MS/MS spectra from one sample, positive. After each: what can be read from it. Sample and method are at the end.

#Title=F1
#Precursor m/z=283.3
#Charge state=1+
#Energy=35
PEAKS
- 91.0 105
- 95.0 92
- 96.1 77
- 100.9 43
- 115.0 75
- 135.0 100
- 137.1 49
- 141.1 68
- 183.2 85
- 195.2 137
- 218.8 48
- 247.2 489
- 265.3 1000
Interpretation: Ion formula probably C18H35O2+. A better scan would help confirm this. Observed at 5935 s.

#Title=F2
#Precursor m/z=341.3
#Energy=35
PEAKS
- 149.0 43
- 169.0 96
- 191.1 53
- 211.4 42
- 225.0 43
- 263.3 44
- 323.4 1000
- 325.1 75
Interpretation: Ion formula probably C23H33O2+. The call may need more than this one scan. Observed at 5935 s.

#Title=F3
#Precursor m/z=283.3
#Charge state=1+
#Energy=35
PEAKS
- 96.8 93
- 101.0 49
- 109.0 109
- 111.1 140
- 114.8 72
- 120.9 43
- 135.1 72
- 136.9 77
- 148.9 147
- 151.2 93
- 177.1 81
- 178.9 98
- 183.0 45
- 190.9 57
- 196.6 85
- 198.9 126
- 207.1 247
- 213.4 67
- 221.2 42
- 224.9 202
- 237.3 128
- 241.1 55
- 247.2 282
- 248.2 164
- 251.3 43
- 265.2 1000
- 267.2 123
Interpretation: Ion formula probably C18H35O2+. A better scan would help confirm this. Observed at 5938 s.

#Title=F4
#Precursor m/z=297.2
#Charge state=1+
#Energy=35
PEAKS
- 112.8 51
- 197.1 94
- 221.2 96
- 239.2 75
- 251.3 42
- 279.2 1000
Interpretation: Ion formula probably C18H33O3+. The call may need more than this one scan. Observed at 5942 s.

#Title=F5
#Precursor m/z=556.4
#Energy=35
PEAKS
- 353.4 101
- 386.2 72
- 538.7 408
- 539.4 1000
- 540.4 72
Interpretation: Ion formula probably C28H62NO9+. The call may need more than this one scan. Observed at 5945 s.

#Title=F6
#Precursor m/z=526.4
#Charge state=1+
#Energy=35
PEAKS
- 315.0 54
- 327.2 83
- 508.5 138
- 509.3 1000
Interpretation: Ion formula probably C27H60NO8+. The call may need more than this one scan. Observed at 5945 s.

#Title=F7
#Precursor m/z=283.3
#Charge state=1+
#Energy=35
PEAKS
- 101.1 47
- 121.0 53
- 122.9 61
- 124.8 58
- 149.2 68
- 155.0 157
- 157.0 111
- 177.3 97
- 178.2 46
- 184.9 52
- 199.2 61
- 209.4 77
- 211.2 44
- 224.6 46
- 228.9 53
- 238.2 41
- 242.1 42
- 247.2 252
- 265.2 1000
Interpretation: Ion formula probably C18H35O2+. The call may need more than this one scan. Observed at 5959 s.

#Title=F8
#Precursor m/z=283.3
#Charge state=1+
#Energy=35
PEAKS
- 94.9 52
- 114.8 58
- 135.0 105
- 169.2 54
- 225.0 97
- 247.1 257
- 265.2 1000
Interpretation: Ion formula probably C18H35O2+. The call may need more than this one scan. Observed at 5963 s.

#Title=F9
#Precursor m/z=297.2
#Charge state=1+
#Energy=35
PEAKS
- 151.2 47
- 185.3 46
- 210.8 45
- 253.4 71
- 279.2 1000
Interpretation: Ion formula probably C18H33O3+. The call may need more than this one scan. Observed at 5965 s.

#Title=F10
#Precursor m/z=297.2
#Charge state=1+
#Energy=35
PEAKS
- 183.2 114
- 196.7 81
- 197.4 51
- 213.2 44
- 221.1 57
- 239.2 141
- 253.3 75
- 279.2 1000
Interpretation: Ion formula probably C18H33O3+. The call may need more than this one scan. Observed at 5966 s.

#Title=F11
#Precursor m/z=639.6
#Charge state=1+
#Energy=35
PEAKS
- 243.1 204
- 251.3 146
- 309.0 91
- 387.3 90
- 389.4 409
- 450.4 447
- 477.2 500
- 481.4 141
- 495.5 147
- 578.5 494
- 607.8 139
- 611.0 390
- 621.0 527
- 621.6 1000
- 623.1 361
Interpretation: Ion formula probably C39H75O6+. Another ion of the same compound would help confirm this. Observed at 5981 s.

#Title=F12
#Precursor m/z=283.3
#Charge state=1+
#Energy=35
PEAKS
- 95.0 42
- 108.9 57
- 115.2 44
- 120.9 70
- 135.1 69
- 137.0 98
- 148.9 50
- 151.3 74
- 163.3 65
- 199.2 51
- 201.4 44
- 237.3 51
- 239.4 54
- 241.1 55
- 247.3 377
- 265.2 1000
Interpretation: Ion formula probably C18H35O2+. A better scan would help confirm this. Observed at 5986 s.

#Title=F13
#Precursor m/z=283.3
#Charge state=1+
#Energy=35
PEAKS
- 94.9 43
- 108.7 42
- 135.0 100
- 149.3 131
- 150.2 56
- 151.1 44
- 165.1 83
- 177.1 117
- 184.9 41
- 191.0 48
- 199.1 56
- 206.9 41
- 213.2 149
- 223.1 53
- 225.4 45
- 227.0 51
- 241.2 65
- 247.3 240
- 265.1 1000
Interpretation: Ion formula probably C18H35O2+. A better scan would help confirm this. Observed at 5988 s.

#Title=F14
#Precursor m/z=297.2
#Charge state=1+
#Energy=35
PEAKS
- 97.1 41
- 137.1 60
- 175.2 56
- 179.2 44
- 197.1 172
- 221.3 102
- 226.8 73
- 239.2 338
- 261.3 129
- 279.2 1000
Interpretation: Ion formula C18H33O3+; adduct and structure open. A better scan would help confirm this. Observed at 5989 s.

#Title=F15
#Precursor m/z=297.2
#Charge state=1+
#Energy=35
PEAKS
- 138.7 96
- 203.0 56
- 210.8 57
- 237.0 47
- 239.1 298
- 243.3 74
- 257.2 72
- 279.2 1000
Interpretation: Ion formula C18H33O3+; adduct and structure open. A better scan would help confirm this. Observed at 5991 s.

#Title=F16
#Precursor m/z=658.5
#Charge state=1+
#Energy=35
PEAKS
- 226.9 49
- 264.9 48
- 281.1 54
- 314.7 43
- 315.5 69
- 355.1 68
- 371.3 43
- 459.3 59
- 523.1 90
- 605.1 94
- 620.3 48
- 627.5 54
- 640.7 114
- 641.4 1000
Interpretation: Ion formula probably C33H72NO11+. The call may need more than this one scan. Observed at 5997 s.

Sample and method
Mass spectrometer: LTQ-FT (Thermo Fisher Scientific)
Sample: a blank or control run
Project: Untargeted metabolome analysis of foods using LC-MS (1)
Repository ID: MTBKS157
